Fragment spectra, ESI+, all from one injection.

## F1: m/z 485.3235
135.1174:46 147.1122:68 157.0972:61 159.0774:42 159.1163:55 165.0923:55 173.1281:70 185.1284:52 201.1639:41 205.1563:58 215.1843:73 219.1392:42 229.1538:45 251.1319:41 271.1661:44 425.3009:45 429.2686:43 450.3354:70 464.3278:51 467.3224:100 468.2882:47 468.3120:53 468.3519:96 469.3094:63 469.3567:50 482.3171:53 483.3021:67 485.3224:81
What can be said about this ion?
Best ion formula, uncertain: C30H45O5+. Some main peaks are unassigned, so the spectrum may be mixed. Eluted at 5.1 min.

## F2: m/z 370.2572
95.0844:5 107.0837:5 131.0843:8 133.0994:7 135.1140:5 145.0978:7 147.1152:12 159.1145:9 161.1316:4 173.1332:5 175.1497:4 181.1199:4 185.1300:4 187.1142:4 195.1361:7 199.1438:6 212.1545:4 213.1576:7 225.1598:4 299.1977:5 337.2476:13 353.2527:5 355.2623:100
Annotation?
Best ion formula, uncertain: C20H36NO5+. Some main peaks are unassigned, so the spectrum may be mixed. Eluted at 5.2 min.

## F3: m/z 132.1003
86.0970:81[C5H12N+ (CH2O2 lost)] 88.0133:12 90.9482:9 113.9391:7 113.9615:23 120.0403:9 132.1018:100[precursor]
Which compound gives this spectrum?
C6H14NO2+; most likely C6H13NO2 as [M+H]+. No structure assigned. Likely class: Carboxylic acids and derivatives. Eluted at 5.2 min.
Possible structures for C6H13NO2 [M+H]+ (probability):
  Isoleucine, CCC(C)C(N)C(=O)O: 18%
  Leucine, CC(C)CC(N)C(=O)O: 4%
  something else: 78%

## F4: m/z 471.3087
95.0837:23[C7H11+] 109.0635:17[C7H9O+] 121.0974:15 145.0966:16 147.1133:21 149.1317:23[C11H17+] 161.1301:19[C12H17+] 171.1127:19 175.1460:49[C13H19+] 187.1455:52[C14H19+] 189.1595:26 199.1464:16[C15H19+] 201.1611:30[C15H21+] 205.1585:23[C14H21O+] 219.1707:18[C15H23O+] 259.1712:22 407.2938:69[C28H39O2+ (CH2O2 + H2O lost)] 425.3026:90[C28H41O3+ (CH2O2 lost)] 426.3050:33 429.2589:50[C26H37O5+ (C3H6 lost)] 435.2826:27[C29H39O3+ (2 H2O lost)] 441.2964:44[C28H41O4+ (CH2O lost)] 447.2771:16 453.3007:100 454.2997:25 468.3131:25 469.3176:16 471.3106:90[precursor]
Best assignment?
C29H43O5+; most likely C29H42O5 as [M+H]+. No structure assigned. Eluted at 5.2 min.

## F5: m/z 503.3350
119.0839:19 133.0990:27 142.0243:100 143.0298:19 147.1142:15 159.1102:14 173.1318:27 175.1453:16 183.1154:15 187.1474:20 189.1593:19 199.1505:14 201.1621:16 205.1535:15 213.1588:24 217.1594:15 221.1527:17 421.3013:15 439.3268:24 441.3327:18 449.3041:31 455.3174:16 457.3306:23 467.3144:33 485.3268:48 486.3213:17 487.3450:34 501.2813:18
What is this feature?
Ion formula C30H47O6+; adduct and structure open. Eluted at 5.2 min.

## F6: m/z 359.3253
95.0834:3[C7H11+] 97.0642:1[C6H9O+] 135.0877:2 163.0725:1 173.1331:1 182.8614:1 191.1397:1[C13H19O+ (C7H24N2O2 lost)] 199.1401:1 210.2246:2 229.1591:1 264.2333:2 273.1507:1 288.1439:2 297.1544:1 306.1016:1 306.2775:4[C20H36NO+ (2 H2O + NH3 lost)] 314.2070:1 319.1620:1 321.2374:1 324.2894:26[C20H38NO2+ (H2O + NH3 lost)] 325.2012:1 325.2906:3 330.1781:1 341.3156:24[C20H41N2O2+ (H2O lost)] 342.3162:6 357.1797:1 357.2531:2 359.3247:100[precursor]
What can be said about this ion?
Best ion formula, uncertain: C20H43N2O3+. This scan alone may not settle the call. Eluted at 5.2 min.
Possible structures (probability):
  N-octadecanoyl-glycine, CCCCCCCCCCCCCCCCCC(=O)NCC(=O)O as [M+NH4]+: 15%
  18-(2-aminoethylamino)-12-hydroxyoctadecanoic acid, NCCNCCCCCCC(O)CCCCCCCCCCC(=O)O as [M+H]+: 3%
  something else: 82%

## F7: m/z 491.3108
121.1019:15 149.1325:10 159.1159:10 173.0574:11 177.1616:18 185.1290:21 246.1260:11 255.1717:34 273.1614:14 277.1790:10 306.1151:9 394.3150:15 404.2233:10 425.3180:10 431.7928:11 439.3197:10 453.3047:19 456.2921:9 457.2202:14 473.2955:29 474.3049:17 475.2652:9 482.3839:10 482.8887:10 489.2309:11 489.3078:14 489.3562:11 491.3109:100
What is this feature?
Losses from the precursor: H2O to 473.2955. Fragments with one fitting formula: 159.1159 C12H15+, 149.1325 C11H17+. Formula: undetermined. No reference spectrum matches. Eluted at 5.2 min.

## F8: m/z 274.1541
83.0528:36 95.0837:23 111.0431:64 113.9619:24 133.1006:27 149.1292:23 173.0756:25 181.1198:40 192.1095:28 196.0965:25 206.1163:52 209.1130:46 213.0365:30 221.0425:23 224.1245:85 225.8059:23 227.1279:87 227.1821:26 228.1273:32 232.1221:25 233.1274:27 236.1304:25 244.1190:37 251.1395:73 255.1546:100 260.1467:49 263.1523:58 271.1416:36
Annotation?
Fragments with one fitting formula: 133.1006 C10H13+. Formula: undetermined. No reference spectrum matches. Eluted at 5.2 min.

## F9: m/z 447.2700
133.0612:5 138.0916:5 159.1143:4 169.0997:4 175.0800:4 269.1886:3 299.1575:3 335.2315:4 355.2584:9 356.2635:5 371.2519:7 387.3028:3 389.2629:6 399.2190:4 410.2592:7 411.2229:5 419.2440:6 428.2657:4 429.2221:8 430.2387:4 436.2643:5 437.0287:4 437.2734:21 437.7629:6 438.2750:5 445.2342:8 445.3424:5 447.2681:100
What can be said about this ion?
Best ion formula, uncertain: C24H40NaO6+. Another ion of the same compound would help confirm this. Eluted at 5.3 min.

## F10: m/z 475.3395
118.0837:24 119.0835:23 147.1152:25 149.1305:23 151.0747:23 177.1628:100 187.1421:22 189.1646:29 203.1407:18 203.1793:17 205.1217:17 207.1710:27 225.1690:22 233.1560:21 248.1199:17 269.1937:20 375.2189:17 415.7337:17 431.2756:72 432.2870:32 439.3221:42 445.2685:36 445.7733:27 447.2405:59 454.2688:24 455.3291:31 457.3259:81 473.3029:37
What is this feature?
Best ion formula, uncertain: C29H47O5+. Eluted at 5.3 min.

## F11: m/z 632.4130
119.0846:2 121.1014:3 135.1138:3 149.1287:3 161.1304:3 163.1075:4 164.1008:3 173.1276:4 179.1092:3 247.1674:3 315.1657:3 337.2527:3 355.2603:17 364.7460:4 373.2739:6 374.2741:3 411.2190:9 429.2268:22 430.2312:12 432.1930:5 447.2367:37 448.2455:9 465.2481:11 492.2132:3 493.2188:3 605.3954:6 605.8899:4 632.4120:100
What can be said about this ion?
Fragments with one fitting formula: 121.1014 C9H13+, 119.0846 C9H11+. Formula: undetermined. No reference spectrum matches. Eluted at 5.3 min.

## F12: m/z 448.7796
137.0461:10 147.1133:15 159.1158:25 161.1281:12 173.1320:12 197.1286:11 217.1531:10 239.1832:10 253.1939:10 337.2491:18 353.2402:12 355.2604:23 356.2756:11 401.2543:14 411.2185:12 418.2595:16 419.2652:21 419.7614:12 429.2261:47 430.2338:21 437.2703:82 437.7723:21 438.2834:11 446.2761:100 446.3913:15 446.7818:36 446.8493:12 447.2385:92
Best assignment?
Fragments with one fitting formula: 159.1158 C12H15+. Formula: undetermined. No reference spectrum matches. Eluted at 5.3 min.

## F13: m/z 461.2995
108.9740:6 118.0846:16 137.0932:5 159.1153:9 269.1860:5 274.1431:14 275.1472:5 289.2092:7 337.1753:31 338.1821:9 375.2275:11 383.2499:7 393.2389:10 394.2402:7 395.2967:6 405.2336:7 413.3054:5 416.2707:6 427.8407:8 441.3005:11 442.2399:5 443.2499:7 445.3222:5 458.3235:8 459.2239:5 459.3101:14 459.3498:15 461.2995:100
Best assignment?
Losses from the precursor: C4H8 to 405.2336, C6H6 to 383.2499. Fragments with one fitting formula: 118.0846 C5H12NO2+. Formula: undetermined. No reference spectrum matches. Eluted at 5.3 min.

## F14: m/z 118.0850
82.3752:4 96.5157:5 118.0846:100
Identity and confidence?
Ion formula C5H12NO2+; adduct and structure open. This scan alone may not settle the call. Eluted at 5.3 min.

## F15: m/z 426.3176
86.0892:8 97.0988:8 131.0849:10[C10H11+] 147.1156:9[C11H15+] 156.0777:9 157.1013:9[C12H13+] 161.1319:12[C12H17+] 185.1299:10[C14H17+] 189.1611:10[C14H21+] 213.0813:13 221.1498:12[C14H21O2+] 243.1432:12 245.1152:10 245.1609:11 245.1944:10 280.1438:9 323.1114:9 324.3246:8[C21H42NO+ (C3H2O4 lost)] 327.1633:13 337.2553:9 355.2619:100[C24H35O2+ (H9NO3 lost)] 356.2708:19 364.2214:9 373.2740:74[C24H37O3+ (2 H2O + NH3 lost)] 388.1975:10 389.2602:10 408.2514:12 424.2880:13
What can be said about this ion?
Tentatively cholic acid, CC(CCC(=O)O)C1CCC2C3C(O)CC4CC(O)CCC4(C)C3CC(O)C12C or a related isomer (C24H40O5, [M+NH4]+). Eluted at 5.4 min.
Possible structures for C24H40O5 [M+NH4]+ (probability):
  cholic acid, CC(CCC(=O)O)C1CCC2C3C(O)CC4CC(O)CCC4(C)C3CC(O)C12C: 26%
  1,3,12-Trihydroxycholan-24-oic acid, CC(CCC(=O)O)C1CCC2C3CCC4CC(O)CC(O)C4(C)C3CC(O)C12C: 4%
  1beta,3alpha,7alpha-Trihydroxy-5beta-cholan-24-oic Acid, CC(CCC(=O)O)C1CCC2C3C(O)CC4CC(O)CC(O)C4(C)C3CCC12C: 3%
  something else: 67%

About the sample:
Organism or sample type: Mus musculus
Instrument: maXis
Preparation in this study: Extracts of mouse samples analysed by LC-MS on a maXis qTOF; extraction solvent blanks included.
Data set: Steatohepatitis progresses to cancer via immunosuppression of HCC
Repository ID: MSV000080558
